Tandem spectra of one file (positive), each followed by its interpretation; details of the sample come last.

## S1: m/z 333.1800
84.0814 138 C5H10N+
86.0964 125 C5H12N+
110.0677 110
120.0796 130 C8H10N+
123.0419 157
129.1014 85 C6H13N2O+
130.0627 100
149.0599 105 C9H9O2+
170.0604 109 C11H8NO+
233.1276 430 C13H17N2O2+
234.1231 168 C14H18O3+•
235.1074 98 C12H15N2O3+ (loss of C6H10O)
271.1083 93 C15H15N2O3+ (loss of C3H10O)
333.1795 999
ID: Ion C18H25N2O4+, likely [M+H]+ of C18H24N2O4; structure open. A better scan would help confirm this. (p = 0.80). Elutes at 234 s.

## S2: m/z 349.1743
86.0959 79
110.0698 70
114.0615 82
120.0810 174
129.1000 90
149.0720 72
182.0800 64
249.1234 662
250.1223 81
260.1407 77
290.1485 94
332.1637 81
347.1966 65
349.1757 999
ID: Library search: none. No confident formula. Low-mass fragments fit 120.0810 C8H10N+, 86.0959 C5H12N+. Possible markers: 120.0810 (phenylalanine immonium). Elutes at 236 s.

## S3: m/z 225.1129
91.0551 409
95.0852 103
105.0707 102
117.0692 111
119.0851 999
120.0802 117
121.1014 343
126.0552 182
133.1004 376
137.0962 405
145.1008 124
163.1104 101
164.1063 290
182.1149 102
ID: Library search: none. No confident formula. Low-mass fragments fit 145.1008 C11H13+, 137.0962 C9H13O+, 133.1004 C10H13+, 121.1014 C9H13+, 120.0802 C8H10N+, 119.0851 C9H11+, 117.0692 C9H9+, 95.0852 C7H11+. Elutes at 243 s.

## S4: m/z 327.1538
136.0751 364 C8H10NO+
160.0398 123
164.0697 798 C9H10NO2+
166.0494 130 C8H8NO3+
178.1219 309 C11H16NO+
222.1125 800 C12H16NO3+
224.1272 411 C12H18NO3+
237.1214 129 C12H17N2O3+ (loss of C3H6O3)
249.1218 169 C13H17N2O3+ (loss of C2H6O3)
250.1074 999 C13H16NO4+ (loss of C2H7NO2)
264.1224 326 C14H18NO4+ (loss of CH5NO2)
274.1065 370 C15H16NO4+ (loss of 2 H2O + NH3)
292.1186 323 C15H18NO5+ (loss of H2O + NH3)
325.2104 193
ID: Tentative composition C15H23N2O6+. (p = 0.77). Elutes at 249 s.

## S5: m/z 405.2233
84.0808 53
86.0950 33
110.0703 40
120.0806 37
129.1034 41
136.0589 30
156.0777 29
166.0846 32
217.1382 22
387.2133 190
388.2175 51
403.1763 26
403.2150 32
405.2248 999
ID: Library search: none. No confident formula. Losses from the precursor: H2O to 387.2133. Low-mass fragments fit 120.0806 C8H10N+, 110.0703 C5H8N3+, 84.0808 C5H10N+. Possible markers: 120.0806 (phenylalanine immonium), 110.0703 (histidine immonium), 84.0808 (lysine or pipecolate immonium). Elutes at 252 s.

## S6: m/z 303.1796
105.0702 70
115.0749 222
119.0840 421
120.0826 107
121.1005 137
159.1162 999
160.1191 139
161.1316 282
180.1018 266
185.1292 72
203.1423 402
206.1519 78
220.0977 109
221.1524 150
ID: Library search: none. No confident formula. Low-mass fragments fit 121.1005 C9H13+, 105.0702 C8H9+. Elutes at 255 s.

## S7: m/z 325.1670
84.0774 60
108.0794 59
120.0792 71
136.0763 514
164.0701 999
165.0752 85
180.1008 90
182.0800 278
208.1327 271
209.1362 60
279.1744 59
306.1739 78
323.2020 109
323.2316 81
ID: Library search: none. Formula candidates: C17H26ClN2O2+ (51% of fragment height). Elutes at 257 s.

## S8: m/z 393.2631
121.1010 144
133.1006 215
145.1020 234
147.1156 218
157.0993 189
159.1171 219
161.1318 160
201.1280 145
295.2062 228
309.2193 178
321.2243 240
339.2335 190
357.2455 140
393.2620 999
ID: The ion is C23H37O5+. Elutes at 260 s.

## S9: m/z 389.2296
131.0855 14
134.0960 19
136.0615 14
166.0866 23
180.0749 18
180.1025 268
181.1045 40
245.1623 16
371.2185 669 C21H32NaO4+ (loss of H2O)
372.2215 118
373.0839 15
387.0753 23
387.2271 27
389.2289 999 C21H34NaO5+ (precursor)
ID: [M+Na]+ of C21H34O5, probably Arbaprostil, CCCCCC(C)(O)C=CC1C(O)CC(=O)C1CC=CCCCC(=O)O. (p = 0.72). Elutes at 268 s.
Candidates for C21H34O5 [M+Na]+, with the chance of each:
Arbaprostil, CCCCCC(C)(O)C=CC1C(O)CC(=O)C1CC=CCCCC(=O)O (0.72)
not listed (0.28)

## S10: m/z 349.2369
107.0849 160 C8H11+
131.0851 176 C10H11+
133.1009 185 C10H13+
145.1008 213 C11H13+
147.1167 229 C11H15+
159.1164 275 C12H15+
187.1107 167 C13H15O+
241.1943 195 C18H25+
283.2058 440 C20H27O+ (loss of CH6O3)
295.2049 494 C21H27O+ (loss of 3 H2O)
301.2157 230 C20H29O2+ (loss of CH4O2)
313.2157 250 C21H29O2+ (loss of 2 H2O)
331.2271 188 C21H31O3+ (loss of H2O)
349.2370 999 C21H33O4+ (precursor)
ID: Tentatively Alfadolone, CC12CC(=O)C3C(CCC4CC(O)CCC43C)C1CCC2C(=O)CO (C21H32O4, [M+H]+). Likely class: Steroids and steroid derivatives. (p = 0.60). Elutes at 269 s.
Candidates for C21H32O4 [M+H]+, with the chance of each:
Alfadolone, CC12CC(=O)C3C(CCC4CC(O)CCC43C)C1CCC2C(=O)CO (0.60)
CC(=O)C1(O)CCC2C3CCC4CC(O)CCC4(C)C3C(=O)CC21C (0.07)
CC12CCCCC1CCC1C2C2CC3(C(O)O2)C(C(=O)CO)CCC13 (0.05)
CC12CCC(O)CC1CCC1C2C(=O)CC2(C)C1CCC(=O)C2(C)O (0.04)
not listed (0.24)

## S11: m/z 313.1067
107.0488 291 C7H7O+
145.0640 157 C10H9O+
173.0586 108 C11H9O2+
207.0790 156 C15H11O+
210.0668 123 C14H10O2+•
221.0938 340
225.0898 328 C15H13O2+ (loss of C3H4O3)
249.0909 629 C17H13O2+ (loss of CH2O2 + H2O)
250.0936 86
253.0854 91 C16H13O3+ (loss of C2H4O2)
267.1018 999 C17H15O3+ (loss of CH2O2)
268.1024 172
277.0849 290 C18H13O3+ (loss of 2 H2O)
295.0957 245 C18H15O4+ (loss of H2O)
ID: Ion C18H17O5+, likely [M+H]+ of C18H16O5; structure open. (p = 0.88). Elutes at 270 s.

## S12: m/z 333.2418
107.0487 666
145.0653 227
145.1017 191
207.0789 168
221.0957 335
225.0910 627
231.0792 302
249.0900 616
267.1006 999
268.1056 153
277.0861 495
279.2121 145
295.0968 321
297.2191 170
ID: Tentative composition C21H33O3+. The call may need more than this one scan. Some main peaks are unassigned, so the spectrum may be mixed. Elutes at 272 s.

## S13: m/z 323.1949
95.0851 103 C7H11+
108.0799 779 C7H10N+
109.0835 112
124.0748 178 C7H10NO+
138.0902 163 C8H12NO+
156.1017 143 C8H14NO2+
162.0895 77
166.0870 170
168.1022 509 C9H14NO2+
180.1012 999 C10H14NO2+
181.1044 55
245.1644 210 C15H21N2O+ (loss of C2H6O3)
247.1443 72 C14H19N2O2+ (loss of C3H8O2)
283.1634 75 C14H23N2O4+ (loss of C3H4)
ID: Tentative composition C17H27N2O4+. (p = 0.64). Elutes at 272 s.

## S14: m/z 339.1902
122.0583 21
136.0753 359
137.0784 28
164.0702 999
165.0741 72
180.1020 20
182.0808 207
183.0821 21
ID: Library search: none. Formula candidates: C17H27N2O5+ (72% of fragment height). Elutes at 274 s.

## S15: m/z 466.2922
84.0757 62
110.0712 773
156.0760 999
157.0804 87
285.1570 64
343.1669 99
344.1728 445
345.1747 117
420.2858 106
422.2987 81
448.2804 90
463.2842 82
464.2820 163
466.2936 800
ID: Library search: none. No confident formula. Losses from the precursor: CH2O2 to 420.2858. Low-mass fragments fit 156.0760 C6H10N3O2+. Elutes at 277 s.

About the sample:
Sample origin: Rattus norvegicus
Acquired on: impact
Material: cecal content
Method: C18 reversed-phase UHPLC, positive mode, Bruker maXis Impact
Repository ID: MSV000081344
